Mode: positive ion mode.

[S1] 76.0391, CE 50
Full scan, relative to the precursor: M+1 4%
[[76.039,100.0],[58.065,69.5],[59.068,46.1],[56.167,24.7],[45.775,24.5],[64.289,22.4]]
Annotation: Best ion formula, uncertain: C2H6NO2+. Much of the strong signal is not assigned to this ion. Retention 1064 s.

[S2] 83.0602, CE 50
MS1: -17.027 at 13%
[[83.060,100.0] [precursor],[42.034,25.6] [C2H4N+ (C2H3N lost)],[42.032,5.4],[61.403,5.2],[49.665,4.5]]
Annotation: Ion formula C4H7N2+; adduct and structure open. A better scan would help confirm this. Confidence 0.98. Retention 1065 s.

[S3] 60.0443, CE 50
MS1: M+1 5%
[[60.044,100.0] [precursor],[43.018,28.6] [C2H3O+ (NH3 lost)],[42.034,14.2] [C2H4N+ (H2O lost)],[50.152,1.5],[54.891,1.5],[55.099,1.4]]
Annotation: Ion formula C2H6NO+; adduct and structure open. Confidence 1.00. Retention 1066 s.
Ranked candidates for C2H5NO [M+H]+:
  5% N-Methylformamide, CNC=O
  5% Aminoacetaldehyde, NCC=O
  4% Acetamide, CC(N)=O
  86% other

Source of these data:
Organism or sample type: Escherichia coli
MS platform: Thermo Orbitrap Exploris 240
Sample: dose: 4x MIC; time: 0 h; strain: clinical isolate; material: culture supernatant
Project: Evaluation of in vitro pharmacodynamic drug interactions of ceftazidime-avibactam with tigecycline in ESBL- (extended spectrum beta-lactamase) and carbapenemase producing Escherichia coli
